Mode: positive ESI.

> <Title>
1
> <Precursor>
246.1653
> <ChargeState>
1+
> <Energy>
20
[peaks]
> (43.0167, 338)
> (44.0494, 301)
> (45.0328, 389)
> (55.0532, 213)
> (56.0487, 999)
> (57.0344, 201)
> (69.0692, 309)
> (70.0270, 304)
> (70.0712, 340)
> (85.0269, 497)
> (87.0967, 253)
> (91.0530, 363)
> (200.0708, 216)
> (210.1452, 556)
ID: Best ion formula, uncertain: C12H24NO4+. A better scan would help confirm this. RT 382 s.
Peaks:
m/z 91.0530 C7H7+
m/z 85.0269 C4H5O2+
m/z 70.0270 C3H4NO+
m/z 69.0692 C5H9+
m/z 57.0344 C3H5O+
m/z 56.0487 C3H6N+
m/z 55.0532 C4H7+
m/z 45.0328 C2H5O+
m/z 44.0494 C2H6N+
m/z 43.0167 C2H3O+

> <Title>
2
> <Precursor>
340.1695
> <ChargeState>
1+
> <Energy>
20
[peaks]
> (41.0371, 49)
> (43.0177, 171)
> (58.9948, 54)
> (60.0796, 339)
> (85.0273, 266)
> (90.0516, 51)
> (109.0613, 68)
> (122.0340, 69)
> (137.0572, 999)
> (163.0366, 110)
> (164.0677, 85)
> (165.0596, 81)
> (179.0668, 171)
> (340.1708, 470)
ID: Best ion formula, uncertain: C17H26NO6+. A better scan would help confirm this. RT 383 s.
Peaks:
m/z 340.1708 C17H26NO6+ precursor
m/z 163.0366 C9H7O3+
m/z 137.0572 C8H9O2+
m/z 85.0273 C4H5O2+
m/z 60.0796 C3H10N+
m/z 43.0177 C2H3O+
m/z 41.0371 C3H5+

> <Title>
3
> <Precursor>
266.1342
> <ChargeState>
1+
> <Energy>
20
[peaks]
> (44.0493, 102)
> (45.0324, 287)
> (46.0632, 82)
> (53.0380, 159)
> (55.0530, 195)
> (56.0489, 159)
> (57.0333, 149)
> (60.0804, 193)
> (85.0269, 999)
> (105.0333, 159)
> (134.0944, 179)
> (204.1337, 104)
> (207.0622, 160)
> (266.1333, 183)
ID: The ion is C14H20NO4+. A better scan would help confirm this. RT 383 s.
Peaks:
m/z 207.0622 C11H11O4+ (loss of C3H9N)
m/z 134.0944 C9H12N+
m/z 105.0333 C7H5O+
m/z 85.0269 C4H5O2+
m/z 60.0804 C3H10N+
m/z 57.0333 C3H5O+
m/z 56.0489 C3H6N+
m/z 55.0530 C4H7+
m/z 53.0380 C4H5+
m/z 46.0632 C2H8N+
m/z 45.0324 C2H5O+
m/z 44.0493 C2H6N+

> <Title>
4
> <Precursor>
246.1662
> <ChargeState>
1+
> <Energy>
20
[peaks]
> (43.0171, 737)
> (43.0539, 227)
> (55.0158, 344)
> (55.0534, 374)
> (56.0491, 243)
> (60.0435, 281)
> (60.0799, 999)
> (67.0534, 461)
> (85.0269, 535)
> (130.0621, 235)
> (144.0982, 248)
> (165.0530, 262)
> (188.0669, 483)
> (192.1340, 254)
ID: Best ion formula, uncertain: C12H24NO4+. A better scan would help confirm this. RT 383 s.
Peaks:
m/z 85.0269 C4H5O2+
m/z 67.0534 C5H7+
m/z 60.0799 C3H10N+
m/z 60.0435 C2H6NO+
m/z 56.0491 C3H6N+
m/z 55.0534 C4H7+
m/z 55.0158 C3H3O+
m/z 43.0539 C3H7+
m/z 43.0171 C2H3O+

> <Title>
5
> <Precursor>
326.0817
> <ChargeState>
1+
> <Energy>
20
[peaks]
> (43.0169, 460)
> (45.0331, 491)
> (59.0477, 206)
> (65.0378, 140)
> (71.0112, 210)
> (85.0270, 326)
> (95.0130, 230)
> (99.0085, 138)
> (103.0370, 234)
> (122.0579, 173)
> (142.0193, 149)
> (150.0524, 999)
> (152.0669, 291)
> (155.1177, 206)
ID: Best ion formula, uncertain: C14H16NO8+. A better scan would help confirm this. RT 383 s.
Peaks:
m/z 150.0524 C8H8NO2+
m/z 122.0579 C7H8NO+
m/z 103.0370 C4H7O3+
m/z 99.0085 C4H3O3+
m/z 95.0130 C5H3O2+
m/z 85.0270 C4H5O2+
m/z 71.0112 C3H3O2+
m/z 65.0378 C5H5+
m/z 59.0477 C3H7O+
m/z 45.0331 C2H5O+
m/z 43.0169 C2H3O+

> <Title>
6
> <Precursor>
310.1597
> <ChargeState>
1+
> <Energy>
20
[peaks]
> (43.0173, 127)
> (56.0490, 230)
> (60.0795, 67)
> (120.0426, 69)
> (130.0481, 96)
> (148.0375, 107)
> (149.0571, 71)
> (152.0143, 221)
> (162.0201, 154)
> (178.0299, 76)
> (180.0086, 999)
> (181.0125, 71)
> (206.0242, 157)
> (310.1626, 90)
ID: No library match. No confident formula. By mass alone: 60.0795 C3H10N+, 56.0490 C3H6N+, 43.0173 C2H3O+. RT 383 s.

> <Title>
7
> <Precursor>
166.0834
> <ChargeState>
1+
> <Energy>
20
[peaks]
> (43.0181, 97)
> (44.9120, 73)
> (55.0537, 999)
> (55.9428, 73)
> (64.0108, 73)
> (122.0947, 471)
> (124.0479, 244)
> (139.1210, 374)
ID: Best ion formula, uncertain: C9H12NO2+. A better scan would help confirm this. RT 383 s.
Peaks:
m/z 122.0947 C8H12N+ (loss of CO2)
m/z 55.0537 C4H7+
m/z 43.0181 C2H3O+

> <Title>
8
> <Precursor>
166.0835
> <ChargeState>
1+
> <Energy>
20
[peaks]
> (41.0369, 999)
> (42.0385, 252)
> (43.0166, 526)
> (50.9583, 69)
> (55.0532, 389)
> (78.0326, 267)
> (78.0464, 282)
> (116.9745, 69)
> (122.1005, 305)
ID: Best ion formula, uncertain: C9H12NO2+. A better scan would help confirm this. RT 384 s.
Peaks:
m/z 78.0326 C5H4N+ (loss of C4H8O2)
m/z 55.0532 C4H7+
m/z 43.0166 C2H3O+
m/z 41.0369 C3H5+

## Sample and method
Organism: Homo sapiens
Instrument: Bruker TIMS tof MS
This injection: extract: untreated raw urine; material: urine; chromatography: Reversed phase; Bruker Intensity Solo 1.8 C18-2 (2.1 × 100 mm 1.8 μm 90 Å); factor: Metabolite peak Area; sample source: Urine
Title: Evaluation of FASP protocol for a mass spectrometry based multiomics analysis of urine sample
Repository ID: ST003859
